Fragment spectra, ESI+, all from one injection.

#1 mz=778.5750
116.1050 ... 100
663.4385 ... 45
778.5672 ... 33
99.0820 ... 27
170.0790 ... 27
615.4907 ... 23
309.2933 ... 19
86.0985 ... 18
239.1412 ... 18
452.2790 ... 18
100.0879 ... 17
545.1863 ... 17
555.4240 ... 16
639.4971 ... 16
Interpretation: Best ion formula, uncertain: C45H81NO7P+. This scan alone may not settle the call. RT = 7.9 min

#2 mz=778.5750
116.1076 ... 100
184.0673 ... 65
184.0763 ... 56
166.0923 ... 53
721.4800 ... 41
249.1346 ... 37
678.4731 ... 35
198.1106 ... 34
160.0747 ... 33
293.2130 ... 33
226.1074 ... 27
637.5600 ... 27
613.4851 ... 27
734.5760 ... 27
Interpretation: Best ion formula, uncertain: C45H81NO7P+. This scan alone may not settle the call. RT = 7.9 min

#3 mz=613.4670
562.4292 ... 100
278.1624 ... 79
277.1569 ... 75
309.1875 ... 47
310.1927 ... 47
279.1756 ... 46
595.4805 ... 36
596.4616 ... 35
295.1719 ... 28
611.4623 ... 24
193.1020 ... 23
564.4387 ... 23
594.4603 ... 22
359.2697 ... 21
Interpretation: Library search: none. No formula scored well. RT = 7.9 min

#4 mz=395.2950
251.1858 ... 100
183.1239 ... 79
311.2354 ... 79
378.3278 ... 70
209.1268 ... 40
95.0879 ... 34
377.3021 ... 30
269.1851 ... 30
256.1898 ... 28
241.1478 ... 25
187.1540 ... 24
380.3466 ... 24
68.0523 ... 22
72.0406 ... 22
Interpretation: Best ion formula, uncertain: C27H39O2+. This ion alone may not settle the call. RT = 7.9 min

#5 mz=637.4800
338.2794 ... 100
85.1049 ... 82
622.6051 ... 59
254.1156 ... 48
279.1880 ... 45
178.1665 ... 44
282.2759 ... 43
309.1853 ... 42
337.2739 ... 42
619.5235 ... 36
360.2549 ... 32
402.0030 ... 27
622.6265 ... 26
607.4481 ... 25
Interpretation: Best ion formula, uncertain: C39H66NaO5+. This ion alone may not settle the call. Much of the strong signal is not assigned to this ion. RT = 7.9 min

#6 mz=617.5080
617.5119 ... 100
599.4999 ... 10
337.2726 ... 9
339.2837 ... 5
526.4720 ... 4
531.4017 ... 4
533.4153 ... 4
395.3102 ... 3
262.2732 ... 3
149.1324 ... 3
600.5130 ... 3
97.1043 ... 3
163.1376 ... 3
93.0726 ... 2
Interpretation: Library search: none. No formula scored well. By mass alone: 149.1324 C11H17+. RT = 7.9 min

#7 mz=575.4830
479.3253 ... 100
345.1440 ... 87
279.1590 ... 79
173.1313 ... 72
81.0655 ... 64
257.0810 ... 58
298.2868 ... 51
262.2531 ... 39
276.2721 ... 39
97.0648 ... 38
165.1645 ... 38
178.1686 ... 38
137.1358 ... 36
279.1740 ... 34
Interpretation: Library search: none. No formula scored well. By mass alone: 165.1645 C12H21+, 97.0648 C6H9O+. RT = 7.9 min

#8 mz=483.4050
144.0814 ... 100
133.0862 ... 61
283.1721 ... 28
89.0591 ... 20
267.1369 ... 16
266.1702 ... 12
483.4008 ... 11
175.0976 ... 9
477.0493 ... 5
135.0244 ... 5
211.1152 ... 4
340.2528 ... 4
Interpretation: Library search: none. No formula scored well. By mass alone: 144.0814 C10H10N+, 133.0862 C6H13O3+. Possible markers: 133.0862 (polyethylene glycol unit). RT = 7.9 min

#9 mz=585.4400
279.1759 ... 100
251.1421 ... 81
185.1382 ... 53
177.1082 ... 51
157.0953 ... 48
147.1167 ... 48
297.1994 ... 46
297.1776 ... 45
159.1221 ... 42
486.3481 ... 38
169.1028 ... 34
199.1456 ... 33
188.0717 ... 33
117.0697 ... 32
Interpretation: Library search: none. No formula scored well. By mass alone: 147.1167 C11H15+, 117.0697 C9H9+. RT = 7.9 min

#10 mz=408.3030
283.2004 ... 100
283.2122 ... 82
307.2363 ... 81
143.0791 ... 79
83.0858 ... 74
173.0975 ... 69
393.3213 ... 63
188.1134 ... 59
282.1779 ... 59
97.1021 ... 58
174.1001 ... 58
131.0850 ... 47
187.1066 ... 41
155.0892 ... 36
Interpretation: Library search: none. No formula scored well. By mass alone: 97.1021 C7H13+, 83.0858 C6H11+. RT = 7.9 min

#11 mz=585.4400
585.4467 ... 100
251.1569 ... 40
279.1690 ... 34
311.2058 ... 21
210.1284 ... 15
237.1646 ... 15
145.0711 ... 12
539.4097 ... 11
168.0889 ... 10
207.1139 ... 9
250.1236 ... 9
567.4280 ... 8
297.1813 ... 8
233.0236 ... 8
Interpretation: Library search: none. No formula scored well. Mass differences fit H2O to 567.4280. RT = 7.9 min

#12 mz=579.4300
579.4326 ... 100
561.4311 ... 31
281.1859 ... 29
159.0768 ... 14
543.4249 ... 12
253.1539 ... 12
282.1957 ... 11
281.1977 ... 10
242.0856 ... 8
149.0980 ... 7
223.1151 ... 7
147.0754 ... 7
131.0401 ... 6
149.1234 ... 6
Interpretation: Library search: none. No formula scored well. By mass alone: 159.0768 C6H11N2O3+. RT = 7.9 min

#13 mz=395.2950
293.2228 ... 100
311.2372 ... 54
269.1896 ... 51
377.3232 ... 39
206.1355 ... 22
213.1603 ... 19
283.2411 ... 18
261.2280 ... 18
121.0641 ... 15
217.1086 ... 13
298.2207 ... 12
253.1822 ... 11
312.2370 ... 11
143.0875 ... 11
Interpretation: Best ion formula, uncertain: C27H39O2+. This ion alone may not settle the call. RT = 7.9 min

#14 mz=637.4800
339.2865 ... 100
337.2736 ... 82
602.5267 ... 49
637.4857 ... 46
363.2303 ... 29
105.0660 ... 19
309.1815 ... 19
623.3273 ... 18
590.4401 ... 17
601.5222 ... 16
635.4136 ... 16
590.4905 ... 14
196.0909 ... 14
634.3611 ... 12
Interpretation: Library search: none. No formula scored well. By mass alone: 105.0660 C3H9N2O2+. RT = 7.9 min

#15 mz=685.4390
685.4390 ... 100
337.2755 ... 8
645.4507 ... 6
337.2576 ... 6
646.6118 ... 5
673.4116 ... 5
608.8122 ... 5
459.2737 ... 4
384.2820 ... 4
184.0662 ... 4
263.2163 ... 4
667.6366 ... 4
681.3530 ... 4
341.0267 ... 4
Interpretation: The ion is C42H63NaO4P+. This ion alone may not settle the call. RT = 7.9 min

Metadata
Sample origin: Lecanicillium psalliotae
Acquired on: Xevo TQ MS
Strain: H35
Medium: coffee
Data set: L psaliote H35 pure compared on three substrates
Tags: Hyperparasite fungi
Accession: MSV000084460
